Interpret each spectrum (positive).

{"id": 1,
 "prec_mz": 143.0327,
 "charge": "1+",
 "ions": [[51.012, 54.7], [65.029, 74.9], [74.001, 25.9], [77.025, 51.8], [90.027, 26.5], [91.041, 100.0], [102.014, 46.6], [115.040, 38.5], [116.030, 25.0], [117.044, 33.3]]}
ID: Best ion formula, uncertain: C6H7O4+. A better scan would help confirm this. Some main peaks are unassigned, so the spectrum may be mixed. RT 53 s.

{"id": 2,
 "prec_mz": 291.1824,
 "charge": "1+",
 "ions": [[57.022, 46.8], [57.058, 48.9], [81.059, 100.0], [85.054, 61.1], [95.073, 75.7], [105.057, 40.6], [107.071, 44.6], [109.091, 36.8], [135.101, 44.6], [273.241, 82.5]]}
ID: No confident match or formula. RT 107 s.

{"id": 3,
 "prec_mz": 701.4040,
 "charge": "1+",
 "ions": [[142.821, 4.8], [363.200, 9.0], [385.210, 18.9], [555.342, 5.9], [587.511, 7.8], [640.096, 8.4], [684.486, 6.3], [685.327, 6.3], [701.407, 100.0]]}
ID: Best ion formula, uncertain: C35H58N4NaO9+. Another ion of the same compound would help confirm this. Estimated probability 0.72. RT 148 s.

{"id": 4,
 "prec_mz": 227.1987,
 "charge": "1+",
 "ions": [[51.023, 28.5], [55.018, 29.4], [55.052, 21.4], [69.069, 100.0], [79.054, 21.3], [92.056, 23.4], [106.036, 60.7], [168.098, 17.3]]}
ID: C14H27O2+; most likely C14H26O2 as [M+H]+. No structure assigned. Estimated probability 0.74. RT 168 s.
Peak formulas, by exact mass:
79.054 C6H7+ (C8H20O2 lost)
69.069 C5H9+ (C9H18O2 lost)
55.018 C3H3O+ (C11H24O lost)
51.023 C4H3+ (C10H24O2 lost)
Ranked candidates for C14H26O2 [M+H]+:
Citronellyl isobutyrate, CC(C)=CCCC(C)CCOC(=O)C(C)C: 33%
9E-Dodecenyl acetate, CCC=CCCCCCCCCOC(C)=O: 3%
other: 64%

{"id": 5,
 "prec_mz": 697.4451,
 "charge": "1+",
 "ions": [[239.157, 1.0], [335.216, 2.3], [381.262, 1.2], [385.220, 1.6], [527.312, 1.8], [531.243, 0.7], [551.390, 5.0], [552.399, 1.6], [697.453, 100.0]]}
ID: Candidate ion formulas, none certain: C38H66O9P+ (92% of fragment height). Mass differences fit C6H10O4 to 551.390. RT 172 s.

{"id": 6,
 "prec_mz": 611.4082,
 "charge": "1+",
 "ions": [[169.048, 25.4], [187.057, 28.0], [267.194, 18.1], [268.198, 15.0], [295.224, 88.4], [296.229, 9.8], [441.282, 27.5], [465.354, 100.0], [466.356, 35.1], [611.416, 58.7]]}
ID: Mass differences fit C6H10O4 to 465.354. RT 175 s.

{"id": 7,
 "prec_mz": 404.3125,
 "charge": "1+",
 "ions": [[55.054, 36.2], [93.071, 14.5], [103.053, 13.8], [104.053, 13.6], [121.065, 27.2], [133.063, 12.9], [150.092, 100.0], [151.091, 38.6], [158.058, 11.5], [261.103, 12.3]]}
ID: Best ion formula, uncertain: C25H42NO3+. Estimated probability 0.57. RT 178 s.
Peak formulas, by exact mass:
150.092 C9H12NO+
133.063 C9H9O+
121.065 C8H9O+
103.053 C8H7+
93.071 C7H9+
55.054 C4H7+

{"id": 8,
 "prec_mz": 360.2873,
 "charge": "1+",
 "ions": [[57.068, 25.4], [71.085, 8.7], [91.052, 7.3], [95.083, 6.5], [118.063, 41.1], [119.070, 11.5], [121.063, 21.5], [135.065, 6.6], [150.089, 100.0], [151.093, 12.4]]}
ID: C23H38NO2+; most likely C23H37NO2 as [M+H]+. No structure assigned. Estimated probability 0.82. RT 180 s.
Peak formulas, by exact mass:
150.089 C9H12NO+
121.063 C8H9O+
71.085 C5H11+
57.068 C4H9+

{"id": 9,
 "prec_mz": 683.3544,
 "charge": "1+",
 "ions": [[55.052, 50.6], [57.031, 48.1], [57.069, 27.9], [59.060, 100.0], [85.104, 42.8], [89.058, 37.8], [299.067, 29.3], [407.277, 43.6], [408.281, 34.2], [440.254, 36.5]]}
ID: By mass alone: 59.060 C2H7N2+, 57.069 C4H9+. RT 184 s.

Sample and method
Species: Antarctic bacteria
Mass spectrometer: Agilent QTOF
Preparation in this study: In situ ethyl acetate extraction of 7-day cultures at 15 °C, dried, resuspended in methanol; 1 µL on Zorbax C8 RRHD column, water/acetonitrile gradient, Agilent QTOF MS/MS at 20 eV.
Medium: GYA
Treatment: untreated control
Title: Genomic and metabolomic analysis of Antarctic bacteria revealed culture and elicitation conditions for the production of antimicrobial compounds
